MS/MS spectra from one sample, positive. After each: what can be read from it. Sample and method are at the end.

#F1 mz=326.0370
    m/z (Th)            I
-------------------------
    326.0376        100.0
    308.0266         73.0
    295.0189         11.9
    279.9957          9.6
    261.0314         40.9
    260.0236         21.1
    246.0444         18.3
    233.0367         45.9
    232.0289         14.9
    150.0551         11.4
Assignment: [M+H]+ of C11H11N5O3S2, probably Urothion, CSc1c(C(O)CO)sc2nc3nc(N)[nH]c(=O)c3nc12. Likely class: Pteridines and derivatives. Estimated probability 0.76. It comes off at 1.5 min.
Annotated peaks: 326.0376: C11H12N5O3S2+ (precursor); 308.0266: C11H10N5O2S2+; 295.0189: C10H9N5O2S2+•; 279.9957: C9H6N5O2S2+; 261.0314: C10H7N5O2S+•; 260.0236: C10H6N5O2S+; 246.0444: C10H8N5OS+; 233.0367: C9H7N5OS+•; 232.0289: C9H6N5OS+; 150.0551: C8H8NO2+
Structure candidates for C11H11N5O3S2 [M+H]+, most likely first: Urothion, CSc1c(C(O)CO)sc2nc3nc(N)[nH]c(=O)c3nc12: 0.76; not listed: 0.24

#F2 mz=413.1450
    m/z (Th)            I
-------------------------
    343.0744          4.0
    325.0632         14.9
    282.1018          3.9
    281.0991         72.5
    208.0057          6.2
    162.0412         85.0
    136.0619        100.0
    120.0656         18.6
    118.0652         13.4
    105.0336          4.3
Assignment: Fragments with one fitting formula: 162.0412 C6H4N5O+, 136.0619 C5H6N5+, 120.0656 C4H10NO3+, 118.0652 C8H8N+. Often a marker: 136.0619 (protonated adenine); isomers are possible. It comes off at 1.5 min.

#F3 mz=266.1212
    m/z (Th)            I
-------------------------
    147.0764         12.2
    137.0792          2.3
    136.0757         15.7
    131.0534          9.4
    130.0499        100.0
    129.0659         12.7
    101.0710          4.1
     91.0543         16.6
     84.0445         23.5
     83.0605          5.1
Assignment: [M+H]+ of C13H16N2O4, probably Phenylacetylglutamine, NC(=O)CCC(NC(=O)Cc1ccccc1)C(=O)O. What was isolated is the M+1 isotope of that ion. Estimated probability 0.82. It comes off at 1.5 min.

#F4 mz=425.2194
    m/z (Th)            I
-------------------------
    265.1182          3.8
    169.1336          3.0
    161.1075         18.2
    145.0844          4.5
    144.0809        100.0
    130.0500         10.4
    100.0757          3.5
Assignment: Formula candidates: C23H29N4O4+ (score 0.18, explains 100%). Fragments with one fitting formula: 161.1075 C10H13N2+, 144.0809 C10H10N+, 130.0500 C5H8NO3+. It comes off at 1.6 min.

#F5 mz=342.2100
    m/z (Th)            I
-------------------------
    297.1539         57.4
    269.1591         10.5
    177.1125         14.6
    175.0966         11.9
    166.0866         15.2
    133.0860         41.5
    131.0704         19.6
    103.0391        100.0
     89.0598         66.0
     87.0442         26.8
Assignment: [M+NH4]+ of C14H28O8; a weak lead is CCOC(=O)COCCOCCOCCOCCOCCO or something close to it. Estimated probability 0.51. It comes off at 1.6 min.
Annotated peaks: 297.1539: C12H25O8+; 269.1591: C11H25O7+; 177.1125: C8H17O4+; 175.0966: C8H15O4+; 166.0866: C9H12NO2+; 133.0860: C6H13O3+; 131.0704: C6H11O3+; 103.0391: C4H7O3+; 89.0598: C4H9O2+; 87.0442: C4H7O2+
Structure candidates for C14H28O8 [M+NH4]+, most likely first: CCOC(=O)COCCOCCOCCOCCOCCO: 0.42; not listed: 0.58

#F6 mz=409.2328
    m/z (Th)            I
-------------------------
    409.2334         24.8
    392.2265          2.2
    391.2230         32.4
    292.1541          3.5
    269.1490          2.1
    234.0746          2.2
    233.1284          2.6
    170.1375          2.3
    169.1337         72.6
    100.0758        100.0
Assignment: Formula candidates: C21H33N2O6+ (score 0.88, explains 83%). If right, neutral C21H32N2O6, [M+H]+. If C21H33N2O6+: main product ions: 391.2230 C21H31N2O5+, 169.1337 C9H17N2O+, 100.0758 C5H10NO+. Neutral losses: H2O to 391.2230. It comes off at 1.6 min.

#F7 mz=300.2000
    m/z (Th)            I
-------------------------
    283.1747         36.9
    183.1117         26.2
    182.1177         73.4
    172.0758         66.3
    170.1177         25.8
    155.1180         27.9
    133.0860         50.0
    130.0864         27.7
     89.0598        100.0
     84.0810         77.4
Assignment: Ion formula probably C12H30NO7+. A better scan would help confirm this. Estimated probability 0.72. It comes off at 1.6 min.
Annotated peaks: 283.1747: C12H27O7+; 182.1177: C10H16NO2+; 170.1177: C9H16NO2+; 133.0860: C6H13O3+; 89.0598: C4H9O2+

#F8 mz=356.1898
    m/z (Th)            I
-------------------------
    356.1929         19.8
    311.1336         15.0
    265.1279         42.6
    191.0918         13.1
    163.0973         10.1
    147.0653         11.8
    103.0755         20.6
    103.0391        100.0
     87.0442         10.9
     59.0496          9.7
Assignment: [M+NH4]+ of C14H26O9; best candidate, uncertain: CCOC(=O)COCCOCCOCCOCCOCC(=O)O. Likely class: Carboxylic acids and derivatives. Estimated probability 0.68. It comes off at 1.6 min.
Annotated peaks: 356.1929: C14H30NO9+ (precursor); 311.1336: C12H23O9+; 265.1279: C11H21O7+; 191.0918: C8H15O5+; 163.0973: C7H15O4+; 147.0653: C6H11O4+; 103.0755: C5H11O2+; 103.0391: C4H7O3+; 87.0442: C4H7O2+; 59.0496: C3H7O+
Structure candidates for C14H26O9 [M+NH4]+, most likely first: CCOC(=O)COCCOCCOCCOCCOCC(=O)O: 0.68; not listed: 0.32

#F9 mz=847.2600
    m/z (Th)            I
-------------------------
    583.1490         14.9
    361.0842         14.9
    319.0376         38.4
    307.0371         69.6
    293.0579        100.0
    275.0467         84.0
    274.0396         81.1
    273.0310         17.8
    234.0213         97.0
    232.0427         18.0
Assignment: [2M+Na]+ of C15H20N6O8; best candidate, uncertain: N6-Threonylcarbamoyladenosine, CC(O)C(NC(=O)Nc1ncnc2c1ncn2C1OC(CO)C(O)C1O)C(=O)O. Another ion of the same compound would help confirm this. Estimated probability 0.66. It comes off at 1.6 min.

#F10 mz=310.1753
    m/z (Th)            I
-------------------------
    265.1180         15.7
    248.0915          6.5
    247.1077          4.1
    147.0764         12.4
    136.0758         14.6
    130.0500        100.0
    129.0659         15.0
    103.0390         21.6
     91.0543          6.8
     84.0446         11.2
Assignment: Ion formula probably C15H24N3O4+. Estimated probability 0.89. It comes off at 1.6 min.
Annotated peaks: 265.1180: C13H17N2O4+; 247.1077: C13H15N2O3+; 147.0764: C5H11N2O3+; 136.0758: C8H10NO+; 130.0500: C5H8NO3+; 129.0659: C5H9N2O2+; 103.0390: C4H7O3+; 91.0543: C7H7+; 84.0446: C4H6NO+

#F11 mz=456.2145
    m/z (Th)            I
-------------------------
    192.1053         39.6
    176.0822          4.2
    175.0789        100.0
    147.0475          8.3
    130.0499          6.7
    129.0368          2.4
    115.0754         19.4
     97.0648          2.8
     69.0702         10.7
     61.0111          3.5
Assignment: Fragments with one fitting formula: 130.0499 C5H8NO3+, 115.0754 C6H11O2+, 69.0702 C5H9+. It comes off at 1.7 min.

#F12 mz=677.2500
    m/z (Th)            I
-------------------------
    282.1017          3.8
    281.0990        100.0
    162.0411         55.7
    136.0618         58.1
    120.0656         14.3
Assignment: Fragments with one fitting formula: 162.0411 C6H4N5O+, 136.0618 C5H6N5+, 120.0656 C4H10NO3+. Often a marker: 136.0618 (protonated adenine); isomers are possible. It comes off at 1.7 min.

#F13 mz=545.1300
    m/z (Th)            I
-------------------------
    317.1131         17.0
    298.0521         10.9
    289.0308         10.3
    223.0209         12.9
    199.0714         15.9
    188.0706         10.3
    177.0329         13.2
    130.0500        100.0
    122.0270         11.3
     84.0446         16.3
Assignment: Fragments with one fitting formula: 130.0500 C5H8NO3+, 84.0446 C4H6NO+. Often a marker: 84.0446 (glutamate or glutamine fragment); isomers are possible. It comes off at 1.7 min.

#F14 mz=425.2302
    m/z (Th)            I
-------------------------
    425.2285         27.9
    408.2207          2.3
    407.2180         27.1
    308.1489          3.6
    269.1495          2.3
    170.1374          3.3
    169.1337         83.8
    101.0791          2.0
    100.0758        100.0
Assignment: Formula candidates: C21H33N2O7+ (score 0.25, explains 89%); C22H29N6O3+ (score 0.17, explains 85%). Fragments with one fitting formula: 169.1337 C9H17N2O+, 100.0758 C5H10NO+. It comes off at 1.7 min.

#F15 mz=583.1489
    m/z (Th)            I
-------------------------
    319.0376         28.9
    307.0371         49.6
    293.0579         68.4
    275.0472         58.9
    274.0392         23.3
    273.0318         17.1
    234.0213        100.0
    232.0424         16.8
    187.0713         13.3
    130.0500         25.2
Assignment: Fragments with one fitting formula: 130.0500 C5H8NO3+. It comes off at 1.7 min.

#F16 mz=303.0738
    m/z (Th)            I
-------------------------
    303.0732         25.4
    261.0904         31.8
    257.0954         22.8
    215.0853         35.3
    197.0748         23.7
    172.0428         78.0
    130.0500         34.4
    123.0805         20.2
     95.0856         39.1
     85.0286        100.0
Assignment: [M+K]+ of C13H16N2O4; best candidate, uncertain: Phenylacetylglutamine, NC(=O)CCC(NC(=O)Cc1ccccc1)C(=O)O. Another ion of the same compound would help confirm this. Estimated probability 0.59. It comes off at 1.8 min.
Annotated peaks: 303.0732: C13H16KN2O4+ (precursor); 130.0500: C5H8NO3+; 123.0805: C8H11O+; 95.0856: C7H11+; 85.0286: C4H5O2+

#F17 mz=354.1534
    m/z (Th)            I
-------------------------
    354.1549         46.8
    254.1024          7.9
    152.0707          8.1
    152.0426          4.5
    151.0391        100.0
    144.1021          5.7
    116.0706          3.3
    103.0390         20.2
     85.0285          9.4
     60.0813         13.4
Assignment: Likely formula C17H23NO7 ([M+H]+, ion C17H24NO7+). Estimated probability 0.79. It comes off at 1.8 min.
Annotated peaks: 354.1549: C17H24NO7+ (precursor); 254.1024: C12H16NO5+; 152.0707: C8H10NO2+; 151.0391: C8H7O3+; 144.1021: C7H14NO2+; 103.0390: C4H7O3+; 85.0285: C4H5O2+; 60.0813: C3H10N+
Structure candidates for C17H23NO7 [M+H]+, most likely first: COc1cc(C(=O)CC(=O)OC(CC(=O)[O-])C[N+](C)(C)C)ccc1O (in silico): 0.19; not listed: 0.81

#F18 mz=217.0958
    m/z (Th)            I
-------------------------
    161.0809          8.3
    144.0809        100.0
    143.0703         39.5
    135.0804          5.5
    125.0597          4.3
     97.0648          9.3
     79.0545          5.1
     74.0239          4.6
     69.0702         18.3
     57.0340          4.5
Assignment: Fragments with one fitting formula: 144.0809 C10H10N+, 143.0703 C7H11O3+, 97.0648 C6H9O+, 79.0545 C6H7+, 69.0702 C5H9+. It comes off at 1.8 min.

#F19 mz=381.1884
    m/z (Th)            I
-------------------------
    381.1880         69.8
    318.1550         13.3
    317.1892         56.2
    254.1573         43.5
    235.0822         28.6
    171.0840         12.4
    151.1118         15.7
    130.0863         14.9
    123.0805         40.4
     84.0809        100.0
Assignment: Formula candidates: C16H33N2O4S2+ (score 0.22, explains 100%). Fragments with one fitting formula: 151.1118 C10H15O+, 130.0863 C6H12NO2+, 123.0805 C8H11O+, 84.0809 C5H10N+. Often a marker: 84.0809 (lysine or pipecolate immonium); isomers are possible. It comes off at 1.8 min.

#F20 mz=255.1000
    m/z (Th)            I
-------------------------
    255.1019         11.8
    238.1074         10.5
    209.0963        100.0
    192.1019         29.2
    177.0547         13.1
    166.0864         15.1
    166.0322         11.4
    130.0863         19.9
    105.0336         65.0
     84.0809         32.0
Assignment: Fragments with one fitting formula: 130.0863 C6H12NO2+, 84.0809 C5H10N+. Often a marker: 84.0809 (lysine or pipecolate immonium); isomers are possible. It comes off at 1.8 min.

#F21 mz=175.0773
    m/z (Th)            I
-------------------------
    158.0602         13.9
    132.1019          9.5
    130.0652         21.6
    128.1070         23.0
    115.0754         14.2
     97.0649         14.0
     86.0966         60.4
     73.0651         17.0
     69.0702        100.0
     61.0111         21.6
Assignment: Fragments with one fitting formula: 128.1070 C7H14NO+, 115.0754 C6H11O2+, 97.0649 C6H9O+, 73.0651 C4H9O+, 69.0702 C5H9+. It comes off at 1.8 min.

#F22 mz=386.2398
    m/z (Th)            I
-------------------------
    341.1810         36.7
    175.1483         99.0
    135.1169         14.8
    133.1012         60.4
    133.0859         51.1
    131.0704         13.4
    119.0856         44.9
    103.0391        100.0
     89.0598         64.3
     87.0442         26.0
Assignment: Reads as magnesium adduct ion (MgC18H36NO6+). Estimated probability 0.56. It comes off at 1.8 min.

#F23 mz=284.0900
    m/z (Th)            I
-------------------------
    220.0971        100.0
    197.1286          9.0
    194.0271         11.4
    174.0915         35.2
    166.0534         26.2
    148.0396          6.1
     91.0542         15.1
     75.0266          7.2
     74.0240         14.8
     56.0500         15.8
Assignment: Fragments with one fitting formula: 91.0542 C7H7+, 74.0240 C2H4NO2+, 56.0500 C3H6N+. Often a marker: 91.0542 (benzyl or tropylium); isomers are possible. It comes off at 1.8 min.

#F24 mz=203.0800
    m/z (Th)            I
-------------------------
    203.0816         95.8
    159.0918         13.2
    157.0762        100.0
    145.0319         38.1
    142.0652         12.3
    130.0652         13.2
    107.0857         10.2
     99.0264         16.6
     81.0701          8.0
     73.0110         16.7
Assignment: Likely formula C11H10N2O2 ([M+H]+, ion C11H11N2O2+). Estimated probability 0.83. It comes off at 1.8 min.
Annotated peaks: 203.0816: C11H11N2O2+ (precursor); 159.0918: C10H11N2+; 157.0762: C10H9N2+; 142.0652: C10H8N+; 130.0652: C9H8N+; 107.0857: C8H11+

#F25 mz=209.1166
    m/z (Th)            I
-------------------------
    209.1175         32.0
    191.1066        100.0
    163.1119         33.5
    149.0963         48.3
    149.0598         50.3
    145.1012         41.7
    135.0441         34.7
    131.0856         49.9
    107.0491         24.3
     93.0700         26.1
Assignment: Neutral losses: H2O to 191.1066, CH2O2 to 163.1119, C2H4O2 to 149.0963, CH2O2 + H2O to 145.1012. Fragments with one fitting formula: 163.1119 C11H15O+, 149.0963 C10H13O+, 145.1012 C11H13+, 131.0856 C10H11+, 93.0700 C7H9+. It comes off at 1.9 min.

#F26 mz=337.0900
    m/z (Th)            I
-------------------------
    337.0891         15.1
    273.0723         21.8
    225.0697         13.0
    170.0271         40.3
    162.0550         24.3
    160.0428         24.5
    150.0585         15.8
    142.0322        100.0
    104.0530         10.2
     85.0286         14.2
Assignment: Fragments with one fitting formula: 85.0286 C4H5O2+. It comes off at 1.9 min.

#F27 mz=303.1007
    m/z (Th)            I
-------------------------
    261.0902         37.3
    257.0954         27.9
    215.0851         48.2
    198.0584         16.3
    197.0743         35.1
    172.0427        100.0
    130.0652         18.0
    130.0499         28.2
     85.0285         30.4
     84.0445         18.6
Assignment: Likely formula C12H18N2O5S ([M+H]+, ion C12H19N2O5S+). Estimated probability 0.87. It comes off at 1.9 min.
Annotated peaks: 261.0902: C10H17N2O4S+; 257.0954: C11H17N2O3S+; 215.0851: C9H15N2O2S+; 198.0584: C9H12NO2S+; 197.0743: C9H13N2OS+; 172.0427: C7H10NO2S+; 130.0652: C9H8N+; 130.0499: C5H8NO3+; 85.0285: C4H5O2+; 84.0445: C4H6NO+

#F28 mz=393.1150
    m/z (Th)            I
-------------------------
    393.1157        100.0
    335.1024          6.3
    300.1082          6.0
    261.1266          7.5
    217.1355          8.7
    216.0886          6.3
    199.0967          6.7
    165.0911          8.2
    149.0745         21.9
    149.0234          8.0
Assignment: Formula candidates: C18H22ClN4O2S+ (score 0.17, explains 90%). It comes off at 1.9 min.

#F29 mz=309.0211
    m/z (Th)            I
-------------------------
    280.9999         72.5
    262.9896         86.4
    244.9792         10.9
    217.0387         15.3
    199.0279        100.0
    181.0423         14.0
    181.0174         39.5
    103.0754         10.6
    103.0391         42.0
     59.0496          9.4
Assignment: Reads as calcium adduct ion (CaC11H13N2O4S+). Estimated probability 0.67. It comes off at 1.9 min.

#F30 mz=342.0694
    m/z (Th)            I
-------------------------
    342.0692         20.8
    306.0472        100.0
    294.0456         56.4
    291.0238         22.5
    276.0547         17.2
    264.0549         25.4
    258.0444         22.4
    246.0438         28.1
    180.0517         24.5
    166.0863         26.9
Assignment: No confident match or formula. It comes off at 1.9 min.

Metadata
Organism: Homo sapiens
Instrument: Q Exactive
Method: C18 positive ESI, Q Exactive
Clinical group: healthy
Material: urine
Extract: methanol
Dataset: Amerindians UrbanizationGradient
